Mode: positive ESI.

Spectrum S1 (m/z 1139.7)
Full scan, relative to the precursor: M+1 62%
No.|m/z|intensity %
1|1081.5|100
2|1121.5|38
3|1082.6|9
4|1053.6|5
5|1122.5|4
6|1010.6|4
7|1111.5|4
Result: Best ion formula, uncertain: C60H92KN8O11+. Another ion of the same compound would help confirm this. Retention time: 47.6 min. Collision energy 35.

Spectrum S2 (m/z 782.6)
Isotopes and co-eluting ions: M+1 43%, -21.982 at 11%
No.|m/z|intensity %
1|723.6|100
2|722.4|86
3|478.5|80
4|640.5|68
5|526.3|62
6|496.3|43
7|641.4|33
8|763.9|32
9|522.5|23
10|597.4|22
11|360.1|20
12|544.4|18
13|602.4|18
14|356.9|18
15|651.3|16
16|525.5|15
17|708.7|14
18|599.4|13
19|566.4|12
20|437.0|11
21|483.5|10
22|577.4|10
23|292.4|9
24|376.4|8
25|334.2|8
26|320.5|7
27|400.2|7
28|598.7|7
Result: Best ion formula, uncertain: C42H82NNaO8P+. This spectrum alone may not be enough to confirm it. (p = 0.56). Retention time: 47.6 min. Collision energy 35.

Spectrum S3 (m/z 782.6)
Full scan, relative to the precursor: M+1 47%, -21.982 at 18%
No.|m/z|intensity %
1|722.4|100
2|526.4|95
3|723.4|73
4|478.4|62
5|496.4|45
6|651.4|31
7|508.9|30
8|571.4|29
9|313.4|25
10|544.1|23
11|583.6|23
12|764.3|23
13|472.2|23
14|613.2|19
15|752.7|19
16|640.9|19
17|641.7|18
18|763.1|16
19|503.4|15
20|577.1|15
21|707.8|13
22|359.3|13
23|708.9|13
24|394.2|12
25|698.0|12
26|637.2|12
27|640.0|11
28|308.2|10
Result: Best ion formula, uncertain: C44H81NO8P+. This spectrum alone may not be enough to confirm it. Retention time: 47.7 min. Collision energy 35.

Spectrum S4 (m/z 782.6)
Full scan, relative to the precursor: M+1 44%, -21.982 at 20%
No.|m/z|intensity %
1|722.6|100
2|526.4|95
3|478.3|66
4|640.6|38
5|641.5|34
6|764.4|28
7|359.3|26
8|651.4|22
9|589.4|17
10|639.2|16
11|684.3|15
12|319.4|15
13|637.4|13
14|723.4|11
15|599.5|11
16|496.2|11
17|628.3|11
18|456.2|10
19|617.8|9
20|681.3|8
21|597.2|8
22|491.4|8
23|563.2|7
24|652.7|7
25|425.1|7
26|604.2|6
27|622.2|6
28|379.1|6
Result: Best ion formula, uncertain: C44H81NO8P+. This spectrum alone may not be enough to confirm it. Retention time: 47.8 min. Collision energy 35.

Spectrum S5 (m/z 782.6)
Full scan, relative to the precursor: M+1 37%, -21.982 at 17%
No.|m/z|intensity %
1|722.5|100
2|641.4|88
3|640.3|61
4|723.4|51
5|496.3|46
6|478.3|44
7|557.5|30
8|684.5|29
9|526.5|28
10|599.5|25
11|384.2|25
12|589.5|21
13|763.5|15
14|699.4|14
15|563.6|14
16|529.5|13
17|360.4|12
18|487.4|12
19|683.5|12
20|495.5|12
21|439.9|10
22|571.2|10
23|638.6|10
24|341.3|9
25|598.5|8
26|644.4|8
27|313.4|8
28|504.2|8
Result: Best ion formula, uncertain: C44H81NO8P+. This spectrum alone may not be enough to confirm it. Retention time: 48.0 min. Collision energy 35.

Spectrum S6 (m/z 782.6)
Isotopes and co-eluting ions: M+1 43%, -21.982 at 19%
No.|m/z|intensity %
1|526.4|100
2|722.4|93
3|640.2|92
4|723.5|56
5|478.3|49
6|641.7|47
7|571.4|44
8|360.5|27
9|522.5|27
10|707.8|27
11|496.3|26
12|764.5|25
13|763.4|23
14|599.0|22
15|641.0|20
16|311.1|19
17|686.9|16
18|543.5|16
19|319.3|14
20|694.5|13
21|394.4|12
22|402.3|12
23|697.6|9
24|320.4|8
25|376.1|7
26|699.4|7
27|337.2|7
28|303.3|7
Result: Best ion formula, uncertain: C44H81NO8P+. This spectrum alone may not be enough to confirm it. Retention time: 48.1 min. Collision energy 35.

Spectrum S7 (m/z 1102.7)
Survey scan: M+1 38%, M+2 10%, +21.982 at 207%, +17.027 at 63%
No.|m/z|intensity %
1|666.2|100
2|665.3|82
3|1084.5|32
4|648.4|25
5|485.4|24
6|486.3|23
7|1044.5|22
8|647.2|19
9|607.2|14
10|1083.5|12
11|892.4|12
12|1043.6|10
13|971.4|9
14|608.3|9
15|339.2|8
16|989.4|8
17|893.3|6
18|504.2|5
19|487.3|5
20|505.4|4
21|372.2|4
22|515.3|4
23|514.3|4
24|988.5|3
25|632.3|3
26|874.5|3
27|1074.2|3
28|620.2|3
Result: Tentatively Aureobasidin A, CCC(C)C1NC(=O)C2CCCN2C(=O)C(Cc2ccccc2)N(C)C(=O)C(Cc2ccccc2)NC(=O)C(C(C)C)N(C)C(=O)C(C(C)CC)OC(=O)C(C(C)(C)O)N(C)C(=O)C(CC(C)C)NC(=O)C(C(C)C)N(C)C1=O or a related isomer (C60H92N8O11, [M+H]+). The selected precursor is its M+1 isotope peak. (p = 0.52). Retention time: 47.6 min. Collision energy 35.

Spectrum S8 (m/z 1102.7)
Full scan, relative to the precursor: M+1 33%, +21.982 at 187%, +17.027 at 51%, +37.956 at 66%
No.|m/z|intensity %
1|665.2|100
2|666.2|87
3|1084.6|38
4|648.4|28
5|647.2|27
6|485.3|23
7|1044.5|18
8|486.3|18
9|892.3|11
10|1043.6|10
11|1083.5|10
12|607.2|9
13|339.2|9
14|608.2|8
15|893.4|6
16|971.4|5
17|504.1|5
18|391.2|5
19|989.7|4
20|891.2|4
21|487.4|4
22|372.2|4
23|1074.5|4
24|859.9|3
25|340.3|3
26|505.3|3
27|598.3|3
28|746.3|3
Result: Best ion formula, uncertain: C60H93N8O11+. The selected precursor is its M+1 isotope peak. Retention time: 47.5 min. Collision energy 35.

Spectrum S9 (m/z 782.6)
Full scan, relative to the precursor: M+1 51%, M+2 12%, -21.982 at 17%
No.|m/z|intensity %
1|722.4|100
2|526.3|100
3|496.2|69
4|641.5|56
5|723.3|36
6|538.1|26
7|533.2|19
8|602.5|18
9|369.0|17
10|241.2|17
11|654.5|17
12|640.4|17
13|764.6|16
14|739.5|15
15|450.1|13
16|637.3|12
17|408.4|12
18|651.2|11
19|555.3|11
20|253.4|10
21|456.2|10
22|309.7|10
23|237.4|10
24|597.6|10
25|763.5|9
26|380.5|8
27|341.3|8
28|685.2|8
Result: Best ion formula, uncertain: C44H81NO8P+. This spectrum alone may not be enough to confirm it. Retention time: 47.5 min. Collision energy 35.

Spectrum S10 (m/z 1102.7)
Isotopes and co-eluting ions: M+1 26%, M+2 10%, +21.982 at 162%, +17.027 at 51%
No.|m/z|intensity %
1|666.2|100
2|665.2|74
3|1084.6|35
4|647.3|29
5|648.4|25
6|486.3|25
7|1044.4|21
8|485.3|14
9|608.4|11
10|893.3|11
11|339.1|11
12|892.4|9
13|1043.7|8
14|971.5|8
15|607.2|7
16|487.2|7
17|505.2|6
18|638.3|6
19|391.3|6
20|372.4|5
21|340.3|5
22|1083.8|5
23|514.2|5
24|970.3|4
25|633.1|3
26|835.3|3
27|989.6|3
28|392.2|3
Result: Tentatively Aureobasidin A, CCC(C)C1NC(=O)C2CCCN2C(=O)C(Cc2ccccc2)N(C)C(=O)C(Cc2ccccc2)NC(=O)C(C(C)C)N(C)C(=O)C(C(C)CC)OC(=O)C(C(C)(C)O)N(C)C(=O)C(CC(C)C)NC(=O)C(C(C)C)N(C)C1=O or a related isomer (C60H92N8O11, [M+H]+). The selected precursor is its M+1 isotope peak. (p = 0.52). Retention time: 47.6 min. Collision energy 35.

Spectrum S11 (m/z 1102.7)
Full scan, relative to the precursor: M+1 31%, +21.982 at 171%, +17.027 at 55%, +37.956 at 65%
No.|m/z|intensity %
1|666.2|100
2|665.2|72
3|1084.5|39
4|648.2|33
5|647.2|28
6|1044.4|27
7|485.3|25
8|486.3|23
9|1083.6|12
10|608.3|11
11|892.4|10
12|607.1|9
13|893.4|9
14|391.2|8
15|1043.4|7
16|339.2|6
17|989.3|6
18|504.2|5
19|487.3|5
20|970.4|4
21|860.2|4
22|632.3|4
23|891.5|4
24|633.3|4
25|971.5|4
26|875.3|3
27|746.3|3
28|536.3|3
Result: Tentatively Aureobasidin A, CCC(C)C1NC(=O)C2CCCN2C(=O)C(Cc2ccccc2)N(C)C(=O)C(Cc2ccccc2)NC(=O)C(C(C)C)N(C)C(=O)C(C(C)CC)OC(=O)C(C(C)(C)O)N(C)C(=O)C(CC(C)C)NC(=O)C(C(C)C)N(C)C1=O or a related isomer (C60H92N8O11, [M+H]+). The selected precursor is its M+1 isotope peak. (p = 0.52). Retention time: 47.5 min. Collision energy 35.

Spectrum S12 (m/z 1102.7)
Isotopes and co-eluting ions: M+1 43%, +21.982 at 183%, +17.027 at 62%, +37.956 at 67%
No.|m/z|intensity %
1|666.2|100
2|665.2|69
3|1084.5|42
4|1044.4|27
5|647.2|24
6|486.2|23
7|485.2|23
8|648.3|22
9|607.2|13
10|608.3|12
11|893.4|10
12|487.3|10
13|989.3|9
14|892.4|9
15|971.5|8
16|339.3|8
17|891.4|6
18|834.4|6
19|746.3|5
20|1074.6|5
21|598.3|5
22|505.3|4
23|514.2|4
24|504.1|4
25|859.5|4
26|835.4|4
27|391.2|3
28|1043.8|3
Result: Tentatively Aureobasidin A, CCC(C)C1NC(=O)C2CCCN2C(=O)C(Cc2ccccc2)N(C)C(=O)C(Cc2ccccc2)NC(=O)C(C(C)C)N(C)C(=O)C(C(C)CC)OC(=O)C(C(C)(C)O)N(C)C(=O)C(CC(C)C)NC(=O)C(C(C)C)N(C)C1=O or a related isomer (C60H92N8O11, [M+H]+). The selected precursor is its M+1 isotope peak. (p = 0.52). Retention time: 47.6 min. Collision energy 35.

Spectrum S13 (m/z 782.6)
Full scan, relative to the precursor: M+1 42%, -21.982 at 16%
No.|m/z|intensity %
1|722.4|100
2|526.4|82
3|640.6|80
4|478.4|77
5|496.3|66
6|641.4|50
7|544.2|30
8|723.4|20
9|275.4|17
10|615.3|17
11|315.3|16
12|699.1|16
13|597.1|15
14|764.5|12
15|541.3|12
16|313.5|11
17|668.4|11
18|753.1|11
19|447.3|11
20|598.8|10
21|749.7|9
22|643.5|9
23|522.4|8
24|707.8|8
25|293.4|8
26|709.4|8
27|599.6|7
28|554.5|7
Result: Best ion formula, uncertain: C44H81NO8P+. This spectrum alone may not be enough to confirm it. Retention time: 47.7 min. Collision energy 35.

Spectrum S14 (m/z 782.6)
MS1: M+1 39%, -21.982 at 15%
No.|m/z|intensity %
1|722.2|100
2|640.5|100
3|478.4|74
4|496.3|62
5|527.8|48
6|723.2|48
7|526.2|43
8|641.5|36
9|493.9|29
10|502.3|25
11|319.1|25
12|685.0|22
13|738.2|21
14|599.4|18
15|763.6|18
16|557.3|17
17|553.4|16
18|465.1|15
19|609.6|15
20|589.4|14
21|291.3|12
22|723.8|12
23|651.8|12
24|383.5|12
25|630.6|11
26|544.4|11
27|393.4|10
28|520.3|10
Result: Best ion formula, uncertain: C44H81NO8P+. This spectrum alone may not be enough to confirm it. Retention time: 48.0 min. Collision energy 35.

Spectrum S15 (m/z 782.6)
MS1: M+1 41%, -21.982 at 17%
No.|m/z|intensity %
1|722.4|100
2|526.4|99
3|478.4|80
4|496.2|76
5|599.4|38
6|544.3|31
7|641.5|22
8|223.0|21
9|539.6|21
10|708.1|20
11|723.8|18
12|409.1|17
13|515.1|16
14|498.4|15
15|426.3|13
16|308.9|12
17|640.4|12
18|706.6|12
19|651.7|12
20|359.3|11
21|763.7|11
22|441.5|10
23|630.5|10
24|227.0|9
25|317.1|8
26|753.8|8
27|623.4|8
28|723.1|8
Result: Best ion formula, uncertain: C44H81NO8P+. This spectrum alone may not be enough to confirm it. Retention time: 47.7 min. Collision energy 35.

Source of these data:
Source given for the study: Spinacia oleracea
Mass spectrometer: LTQ-FT (Thermo Fisher Scientific)
Sample: organism: Spinacia oleracea; treatment: UV cut film; cultivar: Wasesaradaakari
Repository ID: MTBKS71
